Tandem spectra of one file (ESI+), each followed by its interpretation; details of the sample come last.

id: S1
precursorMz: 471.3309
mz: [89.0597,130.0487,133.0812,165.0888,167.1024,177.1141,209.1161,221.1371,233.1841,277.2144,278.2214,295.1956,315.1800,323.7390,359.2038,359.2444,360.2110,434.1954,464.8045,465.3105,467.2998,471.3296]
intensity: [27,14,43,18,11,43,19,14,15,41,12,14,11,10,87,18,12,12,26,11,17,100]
Ion formula probably C26H47O7+. (p = 0.59). RT = 462 s.
Ranked candidates for C26H46O7 [M+H]+: CCCCCCCCc1ccc(OCCOCCOCCOCCOCCOCCO)cc1 20%; CCCCCCCCOCCOCCOCCOCCOCCOCCOc1ccccc1 13%; CC(C)CCCCCc1ccccc1OCCOCCOCCOCCOCCOCCO 4%; CC(C)(C)CC(C)(C)c1ccc(OCCOCCOCCOCCOCCOCCO)cc1 3%; OCCOCCOCCOCCOCCOCCOCCCCCCCCc1ccccc1 3%; other 57%
Peaks: 165.0888: C10H13O2+; 209.1161: C12H17O3+; 277.2144: C18H29O2+; 315.1800: C16H27O6+; 359.2038: C18H31O7+; 359.2444: C19H35O6+; 471.3296: C26H47O7+ precursor

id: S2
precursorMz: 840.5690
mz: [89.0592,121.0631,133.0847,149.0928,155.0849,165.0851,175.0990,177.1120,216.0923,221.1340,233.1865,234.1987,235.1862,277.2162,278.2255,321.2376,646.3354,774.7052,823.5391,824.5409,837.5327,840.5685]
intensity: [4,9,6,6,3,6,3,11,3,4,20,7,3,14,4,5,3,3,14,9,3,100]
Ion formula C42H82NO15+; adduct and structure open. (p = 0.94). RT = 462 s.
Peaks: 89.0592: C4H9O2+; 121.0631: C8H9O+; 133.0847: C6H13O3+; 155.0849: C12H11+; 177.1120: C8H17O4+; 277.2162: C18H29O2+; 823.5391: C42H79O15+; 824.5409: C41H78NO15+; 840.5685: C42H82NO15+ precursor

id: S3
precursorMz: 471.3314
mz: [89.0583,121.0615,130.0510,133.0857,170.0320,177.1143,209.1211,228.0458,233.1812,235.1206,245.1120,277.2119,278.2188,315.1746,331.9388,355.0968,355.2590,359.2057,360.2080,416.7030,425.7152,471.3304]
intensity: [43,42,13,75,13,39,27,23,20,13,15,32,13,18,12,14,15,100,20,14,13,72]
Ion formula probably C26H47O7+. This scan alone may not settle the call. Much of the strong signal is not assigned to this ion. RT = 463 s

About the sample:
Organism or sample type: Citrus sinensis
Instrument: maXis 4G
Sample: material: leaf; extract: ethanol (100%)
Data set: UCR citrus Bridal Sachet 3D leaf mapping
